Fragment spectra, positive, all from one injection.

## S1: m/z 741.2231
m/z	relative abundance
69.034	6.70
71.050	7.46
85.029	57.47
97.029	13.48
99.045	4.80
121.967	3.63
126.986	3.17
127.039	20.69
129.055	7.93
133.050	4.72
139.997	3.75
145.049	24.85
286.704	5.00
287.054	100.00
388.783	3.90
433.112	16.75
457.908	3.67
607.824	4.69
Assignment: [M+H]+ of C33H40O19; a weak lead is CC1OC(Oc2c(-c3ccc(O)cc3)oc3cc(OC4OC(CO)C(O)C(O)C4OC4OC(C)C(O)C(O)C4O)cc(O)c3c2=O)C(O)C(O)C1O or something close to it. (p = 0.52). RT = 4.1 min.
Peak formulas, by exact mass: 433.112 = C21H21O10+; 287.054 = C15H11O6+; 145.049 = C6H9O4+; 133.050 = C5H9O4+; 129.055 = C6H9O3+; 127.039 = C6H7O3+; 99.045 = C5H7O2+; 97.029 = C5H5O2+; 85.029 = C4H5O2+; 71.050 = C4H7O+; 69.034 = C4H5O+
Chance of each structure for C33H40O19 [M+H]+: Kaempferol-3-Glucoside-2''-Rhamnoside-7-Rhamnoside, CC1OC(Oc2cc(O)c3c(=O)c(OC4OC(CO)C(O)C(O)C4OC4OC(C)C(O)C(O)C4O)c(-c4ccc(O)cc4)oc3c2)C(O)C(O)C1O 0.25; CC1OC(Oc2c(-c3ccc(O)cc3)oc3cc(OC4OC(CO)C(O)C(O)C4OC4OC(C)C(O)C(O)C4O)cc(O)c3c2=O)C(O)C(O)C1O 0.13; CC1OC(Oc2cc(O)c3c(=O)c(OC4OC(C)C(O)C(O)C4OC4OC(CO)C(O)C(O)C4O)c(-c4ccc(O)cc4)oc3c2)C(O)C(O)C1O 0.10; CC1OC(Oc2cc(O)c3c(=O)c(OC4OC(C)C(OC5OC(CO)C(O)C(O)C5O)C(O)C4O)c(-c4ccc(O)cc4)oc3c2)C(O)C(O)C1O 0.07; Grosvenorine, CC1OC(Oc2c(-c3ccc(O)cc3)oc3cc(OC4OC(C)C(O)C(O)C4OC4OC(CO)C(O)C(O)C4O)cc(O)c3c2=O)C(O)C(O)C1O 0.06; something else 0.39

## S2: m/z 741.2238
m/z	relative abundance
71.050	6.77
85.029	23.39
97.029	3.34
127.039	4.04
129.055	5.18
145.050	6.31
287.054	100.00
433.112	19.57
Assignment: [M+H]+ of C33H40O19; a weak lead is CC1OC(Oc2c(-c3ccc(O)cc3)oc3cc(OC4OC(CO)C(O)C(O)C4OC4OC(C)C(O)C(O)C4O)cc(O)c3c2=O)C(O)C(O)C1O or something close to it. (p = 0.53). RT = 4.1 min.
Peak formulas, by exact mass: 433.112 = C21H21O10+; 287.054 = C15H11O6+; 145.050 = C6H9O4+; 129.055 = C6H9O3+; 127.039 = C6H7O3+; 85.029 = C4H5O2+; 71.050 = C4H7O+
Chance of each structure for C33H40O19 [M+H]+: Kaempferol-3-Glucoside-2''-Rhamnoside-7-Rhamnoside, CC1OC(Oc2cc(O)c3c(=O)c(OC4OC(CO)C(O)C(O)C4OC4OC(C)C(O)C(O)C4O)c(-c4ccc(O)cc4)oc3c2)C(O)C(O)C1O 0.16; CC1OC(Oc2cc(O)c3c(=O)c(OC4OC(C)C(O)C(O)C4OC4OC(CO)C(O)C(O)C4O)c(-c4ccc(O)cc4)oc3c2)C(O)C(O)C1O 0.10; CC1OC(Oc2c(-c3ccc(O)cc3)oc3cc(OC4OC(CO)C(O)C(O)C4OC4OC(C)C(O)C(O)C4O)cc(O)c3c2=O)C(O)C(O)C1O 0.09; CC1OC(Oc2cc(O)c3c(=O)c(OC4OC(C)C(OC5OC(CO)C(O)C(O)C5O)C(O)C4O)c(-c4ccc(O)cc4)oc3c2)C(O)C(O)C1O 0.08; something else 0.57

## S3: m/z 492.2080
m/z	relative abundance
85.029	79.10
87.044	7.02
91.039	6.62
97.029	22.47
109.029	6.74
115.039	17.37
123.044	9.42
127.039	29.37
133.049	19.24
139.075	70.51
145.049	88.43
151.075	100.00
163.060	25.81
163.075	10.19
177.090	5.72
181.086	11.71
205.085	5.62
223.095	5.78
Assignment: Likely C=CCc1ccc(OC2OC(COC3OC(CO)C(O)C(O)C3O)C(O)C(O)C2O)c(O)c1 or a close isomer (C21H30O12, [M+NH4]+). (p = 0.79). RT = 4.1 min.
Peak formulas, by exact mass: 181.086 = C10H13O3+; 177.090 = C11H13O2+; 163.075 = C10H11O2+; 163.060 = C6H11O5+; 151.075 = C9H11O2+; 145.049 = C6H9O4+; 139.075 = C8H11O2+; 133.049 = C5H9O4+; 127.039 = C6H7O3+; 123.044 = C7H7O2+; 115.039 = C5H7O3+; 109.029 = C6H5O2+; 97.029 = C5H5O2+; 91.039 = C3H7O3+; 87.044 = C4H7O2+; 85.029 = C4H5O2+

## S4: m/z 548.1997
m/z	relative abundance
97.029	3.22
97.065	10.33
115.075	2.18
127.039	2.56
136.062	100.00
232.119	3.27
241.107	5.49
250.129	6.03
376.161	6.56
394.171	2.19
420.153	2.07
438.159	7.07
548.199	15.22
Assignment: Small ions: 97.065 C6H9O+. RT = 3.7 min

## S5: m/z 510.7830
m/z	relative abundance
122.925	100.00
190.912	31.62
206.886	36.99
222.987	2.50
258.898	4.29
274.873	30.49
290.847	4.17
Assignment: Reads as inorganic or metal-containing ion. (p = 0.80). RT = 1.8 min

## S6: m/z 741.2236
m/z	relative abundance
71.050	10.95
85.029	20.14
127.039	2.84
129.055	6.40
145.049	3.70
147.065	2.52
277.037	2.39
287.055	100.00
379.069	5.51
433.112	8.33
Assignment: [M+H]+ of C33H40O19; a weak lead is CC1OC(Oc2c(-c3ccc(O)cc3)oc3cc(OC4OC(CO)C(O)C(O)C4OC4OC(C)C(O)C(O)C4O)cc(O)c3c2=O)C(O)C(O)C1O or something close to it. (p = 0.53). RT = 4.2 min.
Peak formulas, by exact mass: 433.112 = C21H21O10+; 287.055 = C15H11O6+; 129.055 = C6H9O3+; 85.029 = C4H5O2+; 71.050 = C4H7O+
Chance of each structure for C33H40O19 [M+H]+: Kaempferol-3-Glucoside-2''-Rhamnoside-7-Rhamnoside, CC1OC(Oc2cc(O)c3c(=O)c(OC4OC(CO)C(O)C(O)C4OC4OC(C)C(O)C(O)C4O)c(-c4ccc(O)cc4)oc3c2)C(O)C(O)C1O 0.16; CC1OC(Oc2cc(O)c3c(=O)c(OC4OC(C)C(O)C(O)C4OC4OC(CO)C(O)C(O)C4O)c(-c4ccc(O)cc4)oc3c2)C(O)C(O)C1O 0.10; CC1OC(Oc2c(-c3ccc(O)cc3)oc3cc(OC4OC(CO)C(O)C(O)C4OC4OC(C)C(O)C(O)C4O)cc(O)c3c2=O)C(O)C(O)C1O 0.09; CC1OC(Oc2cc(O)c3c(=O)c(OC4OC(C)C(OC5OC(CO)C(O)C(O)C5O)C(O)C4O)c(-c4ccc(O)cc4)oc3c2)C(O)C(O)C1O 0.08; something else 0.57

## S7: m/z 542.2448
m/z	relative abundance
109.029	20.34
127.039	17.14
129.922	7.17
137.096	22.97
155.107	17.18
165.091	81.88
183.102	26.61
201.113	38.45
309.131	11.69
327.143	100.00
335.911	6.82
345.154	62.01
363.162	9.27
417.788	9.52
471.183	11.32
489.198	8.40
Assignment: Likely formula C22H36O14 ([M+NH4]+, ion C22H40NO14+). (p = 0.93). RT = 3.6 min.
Peak formulas, by exact mass: 489.198 = C22H33O12+ loss of 2 H2O + NH3; 345.154 = C16H25O8+ loss of C6H15NO6; 201.113 = C10H17O4+; 183.102 = C10H15O3+; 165.091 = C10H13O2+; 155.107 = C9H15O2+; 137.096 = C9H13O+; 127.039 = C6H7O3+; 109.029 = C6H5O2+

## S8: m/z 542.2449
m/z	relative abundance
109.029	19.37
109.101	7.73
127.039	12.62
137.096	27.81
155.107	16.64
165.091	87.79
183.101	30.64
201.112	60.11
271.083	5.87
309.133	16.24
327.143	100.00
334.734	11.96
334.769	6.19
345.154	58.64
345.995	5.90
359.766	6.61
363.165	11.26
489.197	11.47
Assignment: Likely formula C22H36O14 ([M+NH4]+, ion C22H40NO14+). (p = 0.94). RT = 3.6 min.
Peak formulas, by exact mass: 489.197 = C22H33O12+ loss of 2 H2O + NH3; 363.165 = C16H27O9+ loss of C6H13NO5; 345.154 = C16H25O8+ loss of C6H15NO6; 271.083 = C12H15O7+; 201.112 = C10H17O4+; 183.101 = C10H15O3+; 165.091 = C10H13O2+; 155.107 = C9H15O2+; 137.096 = C9H13O+; 127.039 = C6H7O3+; 109.101 = C8H13+; 109.029 = C6H5O2+

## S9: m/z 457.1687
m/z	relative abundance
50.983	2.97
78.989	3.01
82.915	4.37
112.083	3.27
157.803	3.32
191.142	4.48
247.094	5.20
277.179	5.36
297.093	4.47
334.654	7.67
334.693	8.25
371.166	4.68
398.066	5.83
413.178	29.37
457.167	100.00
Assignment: Composition C19H30NaO11+; not identified further. This scan alone may not settle the call. RT = 4.2 min

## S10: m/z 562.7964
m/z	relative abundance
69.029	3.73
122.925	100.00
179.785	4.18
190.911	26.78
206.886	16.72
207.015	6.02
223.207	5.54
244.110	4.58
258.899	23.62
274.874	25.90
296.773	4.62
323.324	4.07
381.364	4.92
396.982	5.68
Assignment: Reads as inorganic or metal-containing ion. (p = 0.80). RT = 1.8 min

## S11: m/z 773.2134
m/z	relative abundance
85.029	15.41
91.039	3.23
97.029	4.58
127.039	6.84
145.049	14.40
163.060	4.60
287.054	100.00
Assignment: Likely formula C33H40O21 ([M+H]+, ion C33H41O21+). (p = 0.98). RT = 4.1 min.
Peak formulas, by exact mass: 287.054 = C15H11O6+; 163.060 = C6H11O5+; 145.049 = C6H9O4+; 127.039 = C6H7O3+; 97.029 = C5H5O2+; 85.029 = C4H5O2+
Chance of each structure for C33H40O21 [M+H]+: Kaempferol 3-sophorotrioside, O=c1c(OC2OC(CO)C(O)C(O)C2OC2OC(CO)C(O)C(O)C2OC2OC(CO)C(O)C(O)C2O)c(-c2ccc(O)cc2)oc2cc(O)cc(O)c12 0.13; something else 0.87

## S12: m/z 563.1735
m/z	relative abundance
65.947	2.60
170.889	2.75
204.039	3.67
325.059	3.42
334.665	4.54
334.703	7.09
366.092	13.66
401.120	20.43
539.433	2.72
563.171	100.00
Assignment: Tentative composition C25H32NaO13+. (p = 0.82). RT = 3.9 min.
Peak formulas, by exact mass: 563.171 = C25H32NaO13+ precursor; 401.120 = C19H22NaO8+ loss of C6H10O5; 366.092 = C15H19NaO9+•; 204.039 = C9H9NaO4+•

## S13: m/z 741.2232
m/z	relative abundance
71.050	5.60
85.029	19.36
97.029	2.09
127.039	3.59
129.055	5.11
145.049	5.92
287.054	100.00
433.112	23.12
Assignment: [M+H]+ of C33H40O19; a weak lead is CC1OC(Oc2c(-c3ccc(O)cc3)oc3cc(OC4OC(CO)C(O)C(O)C4OC4OC(C)C(O)C(O)C4O)cc(O)c3c2=O)C(O)C(O)C1O or something close to it. Likely class: Flavonoids. (p = 0.53). RT = 4.1 min.
Peak formulas, by exact mass: 433.112 = C21H21O10+; 287.054 = C15H11O6+; 145.049 = C6H9O4+; 129.055 = C6H9O3+; 85.029 = C4H5O2+; 71.050 = C4H7O+
Chance of each structure for C33H40O19 [M+H]+: Kaempferol-3-Glucoside-2''-Rhamnoside-7-Rhamnoside, CC1OC(Oc2cc(O)c3c(=O)c(OC4OC(CO)C(O)C(O)C4OC4OC(C)C(O)C(O)C4O)c(-c4ccc(O)cc4)oc3c2)C(O)C(O)C1O 0.16; CC1OC(Oc2cc(O)c3c(=O)c(OC4OC(C)C(O)C(O)C4OC4OC(CO)C(O)C(O)C4O)c(-c4ccc(O)cc4)oc3c2)C(O)C(O)C1O 0.10; CC1OC(Oc2c(-c3ccc(O)cc3)oc3cc(OC4OC(CO)C(O)C(O)C4OC4OC(C)C(O)C(O)C4O)cc(O)c3c2=O)C(O)C(O)C1O 0.09; CC1OC(Oc2cc(O)c3c(=O)c(OC4OC(C)C(OC5OC(CO)C(O)C(O)C5O)C(O)C4O)c(-c4ccc(O)cc4)oc3c2)C(O)C(O)C1O 0.08; something else 0.57

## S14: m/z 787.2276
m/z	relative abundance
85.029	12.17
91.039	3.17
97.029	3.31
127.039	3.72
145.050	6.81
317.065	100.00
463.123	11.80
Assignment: Likely formula C34H42O21 ([M+H]+, ion C34H43O21+). Likely class: Flavonoids. (p = 0.99). RT = 3.9 min.
Peak formulas, by exact mass: 463.123 = C22H23O11+; 317.065 = C16H13O7+; 145.050 = C6H9O4+; 85.029 = C4H5O2+
Chance of each structure for C34H42O21 [M+H]+: COc1cc(-c2oc3cc(OC4OC(C)C(O)C(O)C4O)cc(O)c3c(=O)c2OC2OC(CO)C(O)C(O)C2OC2OC(CO)C(O)C(O)C2O)ccc1O 0.13; something else 0.87

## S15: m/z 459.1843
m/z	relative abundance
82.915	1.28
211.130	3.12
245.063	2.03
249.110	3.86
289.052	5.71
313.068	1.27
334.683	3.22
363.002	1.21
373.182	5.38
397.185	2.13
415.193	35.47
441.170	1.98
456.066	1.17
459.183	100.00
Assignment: Likely formula C19H32O11 ([M+Na]+, ion C19H32NaO11+). (p = 0.85). RT = 4.1 min.
Peak formulas, by exact mass: 459.183 = C19H32NaO11+ precursor; 415.193 = C18H32NaO9+ loss of CO2; 397.185 = C18H30NaO8+ loss of CH2O3; 373.182 = C16H30NaO8+ loss of C3H2O3; 249.110 = C12H18NaO4+; 245.063 = C8H14NaO7+; 211.130 = C10H20NaO3+

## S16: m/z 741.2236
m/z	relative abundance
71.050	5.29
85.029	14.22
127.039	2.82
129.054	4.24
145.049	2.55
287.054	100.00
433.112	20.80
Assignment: [M+H]+ of C33H40O19; a weak lead is CC1OC(Oc2c(-c3ccc(O)cc3)oc3cc(OC4OC(CO)C(O)C(O)C4OC4OC(C)C(O)C(O)C4O)cc(O)c3c2=O)C(O)C(O)C1O or something close to it. (p = 0.53). RT = 4.1 min.
Peak formulas, by exact mass: 433.112 = C21H21O10+; 287.054 = C15H11O6+; 129.054 = C6H9O3+; 85.029 = C4H5O2+; 71.050 = C4H7O+
Chance of each structure for C33H40O19 [M+H]+: Kaempferol-3-Glucoside-2''-Rhamnoside-7-Rhamnoside, CC1OC(Oc2cc(O)c3c(=O)c(OC4OC(CO)C(O)C(O)C4OC4OC(C)C(O)C(O)C4O)c(-c4ccc(O)cc4)oc3c2)C(O)C(O)C1O 0.16; CC1OC(Oc2cc(O)c3c(=O)c(OC4OC(C)C(O)C(O)C4OC4OC(CO)C(O)C(O)C4O)c(-c4ccc(O)cc4)oc3c2)C(O)C(O)C1O 0.10; CC1OC(Oc2c(-c3ccc(O)cc3)oc3cc(OC4OC(CO)C(O)C(O)C4OC4OC(C)C(O)C(O)C4O)cc(O)c3c2=O)C(O)C(O)C1O 0.09; CC1OC(Oc2cc(O)c3c(=O)c(OC4OC(C)C(OC5OC(CO)C(O)C(O)C5O)C(O)C4O)c(-c4ccc(O)cc4)oc3c2)C(O)C(O)C1O 0.08; something else 0.57

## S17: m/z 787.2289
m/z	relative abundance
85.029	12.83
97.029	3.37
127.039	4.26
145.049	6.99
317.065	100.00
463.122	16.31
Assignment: Likely formula C34H42O21 ([M+H]+, ion C34H43O21+). Likely class: Flavonoids. (p = 0.99). RT = 4.0 min.
Peak formulas, by exact mass: 463.122 = C22H23O11+; 317.065 = C16H13O7+; 145.049 = C6H9O4+; 127.039 = C6H7O3+; 85.029 = C4H5O2+
Chance of each structure for C34H42O21 [M+H]+: COc1cc(-c2oc3cc(OC4OC(C)C(O)C(O)C4O)cc(O)c3c(=O)c2OC2OC(CO)C(O)C(O)C2OC2OC(CO)C(O)C(O)C2O)ccc1O 0.13; something else 0.87

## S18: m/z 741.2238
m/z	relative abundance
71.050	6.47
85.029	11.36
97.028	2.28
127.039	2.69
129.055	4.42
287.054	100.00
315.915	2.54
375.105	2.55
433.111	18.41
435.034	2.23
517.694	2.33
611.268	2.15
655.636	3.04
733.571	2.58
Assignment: [M+H]+ of C33H40O19; a weak lead is CC1OC(Oc2c(-c3ccc(O)cc3)oc3cc(OC4OC(CO)C(O)C(O)C4OC4OC(C)C(O)C(O)C4O)cc(O)c3c2=O)C(O)C(O)C1O or something close to it. (p = 0.53). RT = 4.0 min.
Peak formulas, by exact mass: 433.111 = C21H21O10+; 287.054 = C15H11O6+; 129.055 = C6H9O3+; 85.029 = C4H5O2+; 71.050 = C4H7O+
Chance of each structure for C33H40O19 [M+H]+: Kaempferol-3-Glucoside-2''-Rhamnoside-7-Rhamnoside, CC1OC(Oc2cc(O)c3c(=O)c(OC4OC(CO)C(O)C(O)C4OC4OC(C)C(O)C(O)C4O)c(-c4ccc(O)cc4)oc3c2)C(O)C(O)C1O 0.16; CC1OC(Oc2cc(O)c3c(=O)c(OC4OC(C)C(O)C(O)C4OC4OC(CO)C(O)C(O)C4O)c(-c4ccc(O)cc4)oc3c2)C(O)C(O)C1O 0.10; CC1OC(Oc2c(-c3ccc(O)cc3)oc3cc(OC4OC(CO)C(O)C(O)C4OC4OC(C)C(O)C(O)C4O)cc(O)c3c2=O)C(O)C(O)C1O 0.09; CC1OC(Oc2cc(O)c3c(=O)c(OC4OC(C)C(OC5OC(CO)C(O)C(O)C5O)C(O)C4O)c(-c4ccc(O)cc4)oc3c2)C(O)C(O)C1O 0.08; something else 0.57

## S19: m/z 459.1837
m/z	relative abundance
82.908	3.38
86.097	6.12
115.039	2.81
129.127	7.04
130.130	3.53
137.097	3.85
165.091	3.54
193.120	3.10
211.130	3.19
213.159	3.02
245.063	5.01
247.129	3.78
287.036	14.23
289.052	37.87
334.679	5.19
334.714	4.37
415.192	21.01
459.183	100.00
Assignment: Small ions: 137.097 C9H13O+, 115.039 C5H7O3+, 86.097 C5H12N+. RT = 3.9 min

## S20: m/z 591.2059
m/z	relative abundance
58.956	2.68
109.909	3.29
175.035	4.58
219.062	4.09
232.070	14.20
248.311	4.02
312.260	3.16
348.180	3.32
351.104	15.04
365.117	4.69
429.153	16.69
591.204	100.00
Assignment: Likely formula C27H36O13 ([M+Na]+, ion C27H36NaO13+). Likely class: Organooxygen compounds. This scan alone may not settle the call. (p = 0.92). RT = 4.1 min.
Peak formulas, by exact mass: 591.204 = C27H36NaO13+ precursor; 429.153 = C21H26NaO8+ loss of C6H10O5; 351.104 = C15H20NaO8+; 232.070 = C11H13NaO4+•
Chance of each structure for C27H36O13 [M+Na]+: COc1cc(C(=O)C(CO)Oc2c(OC)cc(CCCO)cc2OC)ccc1OC1OC(CO)C(O)C(O)C1O (in silico) 0.17; something else 0.83

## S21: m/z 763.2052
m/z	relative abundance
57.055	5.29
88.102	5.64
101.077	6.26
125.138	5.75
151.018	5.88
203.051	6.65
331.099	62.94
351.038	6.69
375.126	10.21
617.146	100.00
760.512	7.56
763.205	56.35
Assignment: Likely formula C33H40O19 ([M+Na]+, ion C33H40NaO19+). (p = 0.74). RT = 4.1 min.
Peak formulas, by exact mass: 763.205 = C33H40NaO19+ precursor; 617.146 = C27H30NaO15+ loss of C6H10O4; 375.126 = C14H24NaO10+; 331.099 = C21H15O4+
Chance of each structure for C33H40O19 [M+Na]+: Grosvenorine, CC1OC(Oc2c(-c3ccc(O)cc3)oc3cc(OC4OC(C)C(O)C(O)C4OC4OC(CO)C(O)C(O)C4O)cc(O)c3c2=O)C(O)C(O)C1O 0.14; Kaempferol-3-Glucoside-2''-Rhamnoside-7-Rhamnoside, CC1OC(Oc2cc(O)c3c(=O)c(OC4OC(CO)C(O)C(O)C4OC4OC(C)C(O)C(O)C4O)c(-c4ccc(O)cc4)oc3c2)C(O)C(O)C1O 0.11; CC1OC(Oc2c(-c3ccc(O)cc3)oc3cc(OC4OC(CO)C(OC5OC(C)C(O)C(O)C5O)C(O)C4O)cc(O)c3c2=O)C(O)C(O)C1O 0.10; CC1OC(Oc2c(-c3ccc(O)cc3)oc3cc(OC4OC(CO)C(O)C(O)C4OC4OC(C)C(O)C(O)C4O)cc(O)c3c2=O)C(O)C(O)C1O 0.09; CC1OC(OCC2OC(Oc3c(-c4ccc(O)cc4)oc4cc(C5OC(CO)C(O)C(O)C5O)cc(O)c4c3=O)C(O)C(O)C2O)C(O)C(O)C1O 0.09; something else 0.47

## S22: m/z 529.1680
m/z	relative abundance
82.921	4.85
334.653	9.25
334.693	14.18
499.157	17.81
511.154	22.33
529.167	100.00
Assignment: Tentative composition C25H30NaO11+. This scan alone may not settle the call. RT = 4.0 min

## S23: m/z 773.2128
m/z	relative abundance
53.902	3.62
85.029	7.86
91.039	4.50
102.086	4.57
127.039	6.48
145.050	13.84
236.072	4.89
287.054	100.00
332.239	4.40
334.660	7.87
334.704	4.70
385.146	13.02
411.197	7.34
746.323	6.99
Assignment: Likely formula C33H40O21 ([M+H]+, ion C33H41O21+). (p = 0.94). RT = 4.2 min.
Peak formulas, by exact mass: 411.197 = C28H27O3+; 287.054 = C15H11O6+; 145.050 = C6H9O4+; 127.039 = C6H7O3+; 91.039 = C3H7O3+; 85.029 = C4H5O2+
Chance of each structure for C33H40O21 [M+H]+: Kaempferol 3-sophorotrioside, O=c1c(OC2OC(CO)C(O)C(O)C2OC2OC(CO)C(O)C(O)C2OC2OC(CO)C(O)C(O)C2O)c(-c2ccc(O)cc2)oc2cc(O)cc(O)c12 0.13; something else 0.87

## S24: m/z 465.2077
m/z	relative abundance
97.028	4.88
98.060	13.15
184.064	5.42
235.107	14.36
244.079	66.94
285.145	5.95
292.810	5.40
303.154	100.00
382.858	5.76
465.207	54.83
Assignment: [M+H]+ of C19H32N2O11; a weak lead is COC1=C(NC(CCC(N)=O)COC2OC(CO)C(O)C(O)C2O)CC(O)(CO)CC1=O or something close to it. (p = 0.51). RT = 1.9 min.
Peak formulas, by exact mass: 465.207 = C19H33N2O11+ precursor; 303.154 = C13H23N2O6+ loss of C6H10O5; 285.145 = C13H21N2O5+ loss of C6H12O6; 235.107 = C12H15N2O3+; 98.060 = C5H8NO+; 97.028 = C5H5O2+
Chance of each structure for C19H32N2O11 [M+H]+: COC1=C(NC(CCC(N)=O)COC2OC(CO)C(O)C(O)C2O)CC(O)(CO)CC1=O 0.37; COC1=C(NC(CCC(N)=O)COC2C(CO)OC(O)C(O)C2O)CC(O)(CO)CC1=O 0.04; something else 0.59

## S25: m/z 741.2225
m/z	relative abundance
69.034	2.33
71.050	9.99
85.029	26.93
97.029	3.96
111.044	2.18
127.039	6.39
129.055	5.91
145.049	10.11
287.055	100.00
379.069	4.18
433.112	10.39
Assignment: [M+H]+ of C33H40O19; a weak lead is CC1OC(Oc2c(-c3ccc(O)cc3)oc3cc(OC4OC(CO)C(O)C(O)C4OC4OC(C)C(O)C(O)C4O)cc(O)c3c2=O)C(O)C(O)C1O or something close to it. (p = 0.53). RT = 4.2 min.
Peak formulas, by exact mass: 433.112 = C21H21O10+; 287.055 = C15H11O6+; 145.049 = C6H9O4+; 129.055 = C6H9O3+; 127.039 = C6H7O3+; 85.029 = C4H5O2+; 71.050 = C4H7O+
Chance of each structure for C33H40O19 [M+H]+: Kaempferol-3-Glucoside-2''-Rhamnoside-7-Rhamnoside, CC1OC(Oc2cc(O)c3c(=O)c(OC4OC(CO)C(O)C(O)C4OC4OC(C)C(O)C(O)C4O)c(-c4ccc(O)cc4)oc3c2)C(O)C(O)C1O 0.16; CC1OC(Oc2cc(O)c3c(=O)c(OC4OC(C)C(O)C(O)C4OC4OC(CO)C(O)C(O)C4O)c(-c4ccc(O)cc4)oc3c2)C(O)C(O)C1O 0.10; CC1OC(Oc2c(-c3ccc(O)cc3)oc3cc(OC4OC(CO)C(O)C(O)C4OC4OC(C)C(O)C(O)C4O)cc(O)c3c2=O)C(O)C(O)C1O 0.09; CC1OC(Oc2cc(O)c3c(=O)c(OC4OC(C)C(OC5OC(CO)C(O)C(O)C5O)C(O)C4O)c(-c4ccc(O)cc4)oc3c2)C(O)C(O)C1O 0.08; something else 0.57

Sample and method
Species: Eryngium yuccifolium
Acquired on: Orbitrap Fusion
Study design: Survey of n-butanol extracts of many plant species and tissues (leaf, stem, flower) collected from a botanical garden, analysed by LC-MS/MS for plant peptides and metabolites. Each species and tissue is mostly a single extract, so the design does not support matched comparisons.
Material: flower
Setting: botanical garden, adult live plants
Dataset: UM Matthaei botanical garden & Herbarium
